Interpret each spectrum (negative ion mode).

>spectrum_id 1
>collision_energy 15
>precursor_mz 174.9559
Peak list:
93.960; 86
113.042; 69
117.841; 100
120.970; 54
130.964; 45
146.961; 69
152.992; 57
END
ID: Tentative composition CH5O6P2-. Some main peaks are unassigned, so the spectrum may be mixed. tR 6.3 min.

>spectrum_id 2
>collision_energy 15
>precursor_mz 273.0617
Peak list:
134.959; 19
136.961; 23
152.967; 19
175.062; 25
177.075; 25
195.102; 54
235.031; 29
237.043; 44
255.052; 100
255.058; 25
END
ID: Tentatively Disperse Yellow 9, Nc1ccc(Nc2ccc([N+](=O)[O-])cc2[N+](=O)[O-])cc1 or a related isomer (C12H10N4O4, [M-H]-). Some main peaks are unassigned, so the spectrum may be mixed. tR 6.4 min.

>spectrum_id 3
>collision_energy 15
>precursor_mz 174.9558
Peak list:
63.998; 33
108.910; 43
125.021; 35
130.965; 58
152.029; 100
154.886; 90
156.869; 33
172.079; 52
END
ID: Tentative composition CH5O6P2-. Some main peaks are unassigned, so the spectrum may be mixed. tR 6.4 min.

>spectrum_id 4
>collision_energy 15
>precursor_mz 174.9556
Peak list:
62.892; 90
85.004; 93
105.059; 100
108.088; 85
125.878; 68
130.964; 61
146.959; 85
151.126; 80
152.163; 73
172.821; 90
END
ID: Tentative composition CH5O6P2-. Some main peaks are unassigned, so the spectrum may be mixed. tR 6.5 min.

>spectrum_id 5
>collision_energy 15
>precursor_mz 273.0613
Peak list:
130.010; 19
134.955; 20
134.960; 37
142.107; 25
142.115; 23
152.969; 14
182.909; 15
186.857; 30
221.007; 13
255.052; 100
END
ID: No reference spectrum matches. No confident formula. Mass differences fit H2O to 255.052. tR 6.6 min.

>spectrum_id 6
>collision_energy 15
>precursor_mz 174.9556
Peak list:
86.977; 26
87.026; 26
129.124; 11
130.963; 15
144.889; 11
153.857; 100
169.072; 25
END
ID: Tentative composition CH5O6P2-. Some main peaks are unassigned, so the spectrum may be mixed. tR 6.6 min.

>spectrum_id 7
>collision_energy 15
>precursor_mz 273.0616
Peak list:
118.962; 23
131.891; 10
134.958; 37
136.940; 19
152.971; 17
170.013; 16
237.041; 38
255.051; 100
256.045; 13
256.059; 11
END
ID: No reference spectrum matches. Tentative formulas, best first: C12H17O3S2- 0.31. Mass differences fit 2 H2O to 237.041. tR 6.6 min.

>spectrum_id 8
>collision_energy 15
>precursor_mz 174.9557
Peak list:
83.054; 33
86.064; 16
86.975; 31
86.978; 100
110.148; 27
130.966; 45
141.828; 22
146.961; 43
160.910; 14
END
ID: Tentative composition CH5O6P2-. Some main peaks are unassigned, so the spectrum may be mixed. tR 6.7 min.

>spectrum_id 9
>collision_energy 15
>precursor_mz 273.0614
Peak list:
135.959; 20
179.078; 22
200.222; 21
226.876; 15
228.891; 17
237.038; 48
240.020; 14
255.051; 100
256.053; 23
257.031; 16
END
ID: Tentative composition C12H9N4O4-. tR 6.7 min.

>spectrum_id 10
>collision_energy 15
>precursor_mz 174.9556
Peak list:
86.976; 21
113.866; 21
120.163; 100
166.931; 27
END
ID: Tentative composition CH5O6P2-. Some main peaks are unassigned, so the spectrum may be mixed. tR 6.8 min.

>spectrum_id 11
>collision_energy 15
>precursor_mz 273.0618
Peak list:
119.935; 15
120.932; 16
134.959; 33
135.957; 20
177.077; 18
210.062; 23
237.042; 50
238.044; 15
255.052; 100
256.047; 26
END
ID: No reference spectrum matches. No confident formula. Mass differences fit H2O to 255.052, 2 H2O to 237.042. tR 6.8 min.

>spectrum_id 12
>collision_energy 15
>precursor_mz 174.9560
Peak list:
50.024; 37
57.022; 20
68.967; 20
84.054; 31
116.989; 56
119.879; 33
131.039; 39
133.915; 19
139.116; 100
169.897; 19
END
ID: Tentative composition CH5O6P2-. Some main peaks are unassigned, so the spectrum may be mixed. tR 6.8 min.

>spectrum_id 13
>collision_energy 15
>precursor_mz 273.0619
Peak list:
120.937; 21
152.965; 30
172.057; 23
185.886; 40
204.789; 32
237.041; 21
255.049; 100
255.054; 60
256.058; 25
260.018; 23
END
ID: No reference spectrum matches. No confident formula. tR 6.9 min.

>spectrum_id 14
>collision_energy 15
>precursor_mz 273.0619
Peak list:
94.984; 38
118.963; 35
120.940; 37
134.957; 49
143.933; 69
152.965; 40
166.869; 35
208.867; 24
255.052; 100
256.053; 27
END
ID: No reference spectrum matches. No confident formula. Mass differences fit H2O to 255.052. tR 7.0 min.

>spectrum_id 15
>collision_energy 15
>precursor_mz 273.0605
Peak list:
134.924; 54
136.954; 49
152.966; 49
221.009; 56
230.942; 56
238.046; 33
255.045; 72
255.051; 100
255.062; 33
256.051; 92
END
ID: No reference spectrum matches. No confident formula. Mass differences fit H2O to 255.051. tR 7.1 min.

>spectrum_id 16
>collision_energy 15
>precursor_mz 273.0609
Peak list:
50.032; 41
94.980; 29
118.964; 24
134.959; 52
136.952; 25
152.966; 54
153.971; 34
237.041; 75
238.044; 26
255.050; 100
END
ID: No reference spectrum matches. No confident formula. Mass differences fit H2O to 255.050, 2 H2O to 237.041. tR 7.2 min.

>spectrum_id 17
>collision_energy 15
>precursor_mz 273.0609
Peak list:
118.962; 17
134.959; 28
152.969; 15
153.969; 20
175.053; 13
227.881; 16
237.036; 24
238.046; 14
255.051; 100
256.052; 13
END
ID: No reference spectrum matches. Tentative formulas, best first: C11H13O8- 0.64; C12H17O3S2- 0.08. Top candidate: [M-H]- of C11H14O8. Mass differences fit H2O to 255.051. tR 7.2 min.

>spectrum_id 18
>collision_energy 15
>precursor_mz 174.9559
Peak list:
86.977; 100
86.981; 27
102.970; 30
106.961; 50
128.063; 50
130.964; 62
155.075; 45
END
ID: Reads as inorganic or metal-containing ion. This scan alone may not settle the call. Estimated probability 0.78. tR 7.2 min.

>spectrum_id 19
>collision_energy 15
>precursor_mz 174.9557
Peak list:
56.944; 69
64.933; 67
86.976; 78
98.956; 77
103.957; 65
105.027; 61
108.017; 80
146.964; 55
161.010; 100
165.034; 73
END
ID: Tentative composition CH5O6P2-. Some main peaks are unassigned, so the spectrum may be mixed. tR 7.3 min.

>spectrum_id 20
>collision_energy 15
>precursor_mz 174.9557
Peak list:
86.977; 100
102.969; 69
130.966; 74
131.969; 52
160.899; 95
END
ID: Reads as inorganic or metal-containing ion. Estimated probability 0.80. tR 7.3 min.

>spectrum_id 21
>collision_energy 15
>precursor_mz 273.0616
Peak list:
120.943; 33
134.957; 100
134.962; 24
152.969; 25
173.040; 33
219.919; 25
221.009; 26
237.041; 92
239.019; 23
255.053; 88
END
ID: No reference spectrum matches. Tentative formulas, best first: C12H17O3S2- 0.43. Mass differences fit H2O to 255.053, 2 H2O to 237.041. tR 7.3 min.

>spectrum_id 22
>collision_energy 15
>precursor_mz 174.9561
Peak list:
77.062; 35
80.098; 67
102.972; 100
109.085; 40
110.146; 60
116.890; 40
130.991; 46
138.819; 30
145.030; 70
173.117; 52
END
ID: Tentative composition CH5O6P2-. Some main peaks are unassigned, so the spectrum may be mixed. tR 7.4 min.

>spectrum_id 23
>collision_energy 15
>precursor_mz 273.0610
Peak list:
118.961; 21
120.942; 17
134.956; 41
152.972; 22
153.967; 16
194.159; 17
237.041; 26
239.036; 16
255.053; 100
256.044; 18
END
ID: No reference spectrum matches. No confident formula. Mass differences fit H2O to 255.053, 2 H2O to 237.041. tR 7.4 min.

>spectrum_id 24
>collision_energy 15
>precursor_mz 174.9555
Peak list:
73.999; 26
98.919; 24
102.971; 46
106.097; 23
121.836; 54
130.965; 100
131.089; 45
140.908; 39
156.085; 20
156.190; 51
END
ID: Tentative composition CH5O6P2-. Some main peaks are unassigned, so the spectrum may be mixed. tR 7.4 min.

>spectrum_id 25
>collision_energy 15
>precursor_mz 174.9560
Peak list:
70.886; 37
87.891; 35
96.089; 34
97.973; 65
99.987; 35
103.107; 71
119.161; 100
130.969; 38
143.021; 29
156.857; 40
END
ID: Tentative composition CH5O6P2-. Some main peaks are unassigned, so the spectrum may be mixed. tR 7.5 min.

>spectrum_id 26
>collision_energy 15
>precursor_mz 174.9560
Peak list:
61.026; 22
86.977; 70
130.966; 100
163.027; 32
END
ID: Tentative composition CH5O6P2-. Some main peaks are unassigned, so the spectrum may be mixed. tR 7.5 min.

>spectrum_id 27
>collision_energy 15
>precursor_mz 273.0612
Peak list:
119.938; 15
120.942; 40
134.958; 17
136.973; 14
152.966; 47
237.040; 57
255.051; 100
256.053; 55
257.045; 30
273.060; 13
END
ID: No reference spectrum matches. No confident formula. Mass differences fit H2O to 255.051, 2 H2O to 237.040. tR 7.6 min.

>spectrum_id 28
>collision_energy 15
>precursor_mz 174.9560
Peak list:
90.996; 59
102.972; 100
130.966; 39 = CH5ClO3P-
159.015; 31
END
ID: Tentative composition C2H5ClO5P-. Estimated probability 0.60. tR 7.8 min.

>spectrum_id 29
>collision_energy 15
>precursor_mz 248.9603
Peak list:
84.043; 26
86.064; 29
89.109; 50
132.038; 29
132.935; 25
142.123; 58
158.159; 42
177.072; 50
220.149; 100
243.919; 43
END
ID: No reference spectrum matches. No confident formula. tR 7.8 min.

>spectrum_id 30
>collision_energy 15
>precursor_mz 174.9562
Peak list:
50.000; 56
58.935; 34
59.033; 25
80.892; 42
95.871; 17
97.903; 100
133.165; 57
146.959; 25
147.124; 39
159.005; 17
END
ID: Tentative composition CH5O6P2-. Some main peaks are unassigned, so the spectrum may be mixed. tR 7.9 min.

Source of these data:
Instrument: Waters SYNAPT G2-S
